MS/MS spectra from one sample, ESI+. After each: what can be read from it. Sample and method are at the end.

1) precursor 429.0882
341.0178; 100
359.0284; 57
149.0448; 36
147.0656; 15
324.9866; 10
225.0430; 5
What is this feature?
Likely siloxane background ion. Confidence 0.95. Retention 18.4 min.

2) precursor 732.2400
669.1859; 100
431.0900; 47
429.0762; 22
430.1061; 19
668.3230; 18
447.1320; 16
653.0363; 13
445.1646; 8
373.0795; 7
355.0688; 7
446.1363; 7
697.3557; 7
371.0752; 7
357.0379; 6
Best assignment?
Likely siloxane background ion. A better scan would help confirm this. Confidence 0.93. Retention 16.2 min.

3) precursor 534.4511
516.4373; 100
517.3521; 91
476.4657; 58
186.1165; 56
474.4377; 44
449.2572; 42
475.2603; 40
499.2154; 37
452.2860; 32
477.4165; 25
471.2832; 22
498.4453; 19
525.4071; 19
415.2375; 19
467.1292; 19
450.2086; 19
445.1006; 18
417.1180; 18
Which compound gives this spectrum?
Best ion formula, uncertain: C33H60NO4+. A better scan would help confirm this. Retention 33.8 min.

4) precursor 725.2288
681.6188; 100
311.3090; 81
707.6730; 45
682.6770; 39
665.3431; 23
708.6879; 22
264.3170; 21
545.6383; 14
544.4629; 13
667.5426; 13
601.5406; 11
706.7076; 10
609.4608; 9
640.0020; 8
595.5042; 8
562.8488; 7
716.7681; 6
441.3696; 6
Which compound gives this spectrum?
Best ion formula, uncertain: C33H41O18+. Some main peaks are unassigned, so the spectrum may be mixed. Retention 21.6 min.

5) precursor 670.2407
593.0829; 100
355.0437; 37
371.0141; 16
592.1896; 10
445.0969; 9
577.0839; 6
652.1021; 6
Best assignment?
Likely siloxane background ion. A better scan would help confirm this. Confidence 0.93. Retention 15.3 min.

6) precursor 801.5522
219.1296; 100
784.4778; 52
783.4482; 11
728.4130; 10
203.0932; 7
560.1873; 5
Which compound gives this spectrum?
Best ion formula, uncertain: C48H73N4O6+. A better scan would help confirm this. Some main peaks are unassigned, so the spectrum may be mixed. Retention 14.5 min.

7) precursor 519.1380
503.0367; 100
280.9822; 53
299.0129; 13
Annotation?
Likely siloxane background ion. A better scan would help confirm this. Confidence 0.93. Retention 14.4 min.

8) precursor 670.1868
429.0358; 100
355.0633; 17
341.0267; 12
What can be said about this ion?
Likely siloxane background ion. A better scan would help confirm this. Confidence 0.93. Retention 21.1 min.

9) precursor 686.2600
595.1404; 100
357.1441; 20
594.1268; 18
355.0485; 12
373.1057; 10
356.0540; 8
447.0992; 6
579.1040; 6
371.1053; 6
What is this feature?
Likely siloxane background ion. A better scan would help confirm this. Confidence 0.93. Retention 16.5 min.

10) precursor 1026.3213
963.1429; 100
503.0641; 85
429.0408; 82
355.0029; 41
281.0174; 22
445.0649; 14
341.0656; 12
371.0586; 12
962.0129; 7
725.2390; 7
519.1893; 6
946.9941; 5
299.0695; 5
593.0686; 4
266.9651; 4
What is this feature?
Likely siloxane background ion. A better scan would help confirm this. Confidence 0.93. Retention 22.0 min.

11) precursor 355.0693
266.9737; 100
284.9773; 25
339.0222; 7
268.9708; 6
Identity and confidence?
Likely inorganic or metal-containing ion. Confidence 0.80. Retention 25.1 min.

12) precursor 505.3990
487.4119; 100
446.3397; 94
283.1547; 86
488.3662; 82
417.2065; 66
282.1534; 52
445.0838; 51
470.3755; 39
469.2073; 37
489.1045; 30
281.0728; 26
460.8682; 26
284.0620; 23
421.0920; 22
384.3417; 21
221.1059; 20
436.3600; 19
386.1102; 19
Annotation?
Best ion formula, uncertain: C30H53N2O4+. A better scan would help confirm this. Some main peaks are unassigned, so the spectrum may be mixed. Retention 15.5 min.

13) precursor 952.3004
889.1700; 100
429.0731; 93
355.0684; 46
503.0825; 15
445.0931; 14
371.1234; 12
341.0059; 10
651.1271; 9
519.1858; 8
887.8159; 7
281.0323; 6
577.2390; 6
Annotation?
Likely siloxane background ion. A better scan would help confirm this. Confidence 0.93. Retention 21.0 min.

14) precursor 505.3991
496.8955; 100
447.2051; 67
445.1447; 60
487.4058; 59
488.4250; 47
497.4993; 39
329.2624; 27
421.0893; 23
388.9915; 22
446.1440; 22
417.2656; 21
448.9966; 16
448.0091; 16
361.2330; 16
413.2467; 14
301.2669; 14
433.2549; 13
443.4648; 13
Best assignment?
Best ion formula, uncertain: C30H53N2O4+. A better scan would help confirm this. Some main peaks are unassigned, so the spectrum may be mixed. Retention 30.0 min.

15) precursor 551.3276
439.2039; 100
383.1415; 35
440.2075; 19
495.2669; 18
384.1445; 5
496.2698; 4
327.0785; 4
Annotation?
Neutral losses: C4H8 to 495.2669. Tentatively bis(2,4-ditert-butylphenyl) phenyl phosphate, CC(C)(C)c1ccc(OP(=O)(Oc2ccccc2)Oc2ccc(C(C)(C)C)cc2C(C)(C)C)c(C(C)(C)C)c1 (C34H47O4P, [M+H]+). Class: Organic phosphoric acids and derivatives. Confidence 0.53. Retention 15.0 min.
Possible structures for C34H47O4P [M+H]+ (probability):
  bis(2,4-ditert-butylphenyl) phenyl phosphate, CC(C)(C)c1ccc(OP(=O)(Oc2ccccc2)Oc2ccc(C(C)(C)C)cc2C(C)(C)C)c(C(C)(C)C)c1, p=53%
  none of these, p=47%

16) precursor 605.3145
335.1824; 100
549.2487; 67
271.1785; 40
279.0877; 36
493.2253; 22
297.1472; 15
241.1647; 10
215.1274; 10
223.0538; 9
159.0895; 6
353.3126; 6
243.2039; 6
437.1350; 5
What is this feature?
Ion formula C33H51O6P2+; adduct and structure open. A better scan would help confirm this. Retention 20.3 min.

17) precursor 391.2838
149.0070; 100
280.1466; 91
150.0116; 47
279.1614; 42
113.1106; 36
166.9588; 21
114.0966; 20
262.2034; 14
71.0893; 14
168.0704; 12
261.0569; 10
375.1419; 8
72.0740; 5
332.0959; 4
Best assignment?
Best ion formula, uncertain: C24H39O4+. A better scan would help confirm this. Some main peaks are unassigned, so the spectrum may be mixed. Retention 33.4 min.

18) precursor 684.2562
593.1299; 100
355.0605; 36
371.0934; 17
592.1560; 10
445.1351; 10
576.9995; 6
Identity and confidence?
Best ion formula, uncertain: C24H46NO21+. A better scan would help confirm this. Some main peaks are unassigned, so the spectrum may be mixed. Retention 16.5 min.

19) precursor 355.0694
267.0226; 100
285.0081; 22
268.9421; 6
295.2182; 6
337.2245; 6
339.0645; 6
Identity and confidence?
Likely siloxane background ion. A better scan would help confirm this. Confidence 0.93. Retention 19.7 min.

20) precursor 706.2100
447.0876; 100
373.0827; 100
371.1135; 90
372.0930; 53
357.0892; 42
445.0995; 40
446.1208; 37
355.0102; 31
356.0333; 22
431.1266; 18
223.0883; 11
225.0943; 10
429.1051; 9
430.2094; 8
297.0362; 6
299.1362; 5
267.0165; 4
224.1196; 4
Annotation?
Likely siloxane background ion. A better scan would help confirm this. Confidence 0.93. Retention 15.3 min.

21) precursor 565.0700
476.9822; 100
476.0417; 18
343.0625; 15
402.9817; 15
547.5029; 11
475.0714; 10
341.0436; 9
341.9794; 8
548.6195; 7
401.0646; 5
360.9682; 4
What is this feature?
Likely siloxane background ion. A better scan would help confirm this. Confidence 0.93. Retention 17.3 min.

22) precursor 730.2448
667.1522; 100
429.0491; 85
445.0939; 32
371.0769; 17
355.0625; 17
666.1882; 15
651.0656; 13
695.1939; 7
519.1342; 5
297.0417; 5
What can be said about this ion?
Likely siloxane background ion. A better scan would help confirm this. Confidence 0.93. Retention 16.2 min.

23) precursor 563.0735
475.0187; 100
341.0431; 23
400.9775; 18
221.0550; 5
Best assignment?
Likely siloxane background ion. A better scan would help confirm this. Confidence 0.93. Retention 17.3 min.

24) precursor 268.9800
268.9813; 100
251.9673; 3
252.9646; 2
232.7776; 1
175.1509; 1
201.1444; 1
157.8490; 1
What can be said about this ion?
Likely inorganic or metal-containing ion. A better scan would help confirm this. Confidence 0.73. Retention 20.4 min.

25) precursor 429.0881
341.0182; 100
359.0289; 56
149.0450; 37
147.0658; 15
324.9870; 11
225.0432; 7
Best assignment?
Likely siloxane background ion. Confidence 0.95. Retention 19.0 min.

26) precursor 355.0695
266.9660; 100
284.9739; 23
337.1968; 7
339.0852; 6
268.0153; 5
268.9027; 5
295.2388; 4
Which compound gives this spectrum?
Likely siloxane background ion. A better scan would help confirm this. Confidence 0.93. Retention 18.2 min.

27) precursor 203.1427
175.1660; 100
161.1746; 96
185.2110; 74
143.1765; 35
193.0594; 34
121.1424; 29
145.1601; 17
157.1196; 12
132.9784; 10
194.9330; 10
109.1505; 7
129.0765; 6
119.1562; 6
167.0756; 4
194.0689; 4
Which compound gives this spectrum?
Best ion formula, uncertain: C14H19O+. A better scan would help confirm this. Some main peaks are unassigned, so the spectrum may be mixed. Retention 14.3 min.

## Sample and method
Acquired on: LTQ Velos ETD
Study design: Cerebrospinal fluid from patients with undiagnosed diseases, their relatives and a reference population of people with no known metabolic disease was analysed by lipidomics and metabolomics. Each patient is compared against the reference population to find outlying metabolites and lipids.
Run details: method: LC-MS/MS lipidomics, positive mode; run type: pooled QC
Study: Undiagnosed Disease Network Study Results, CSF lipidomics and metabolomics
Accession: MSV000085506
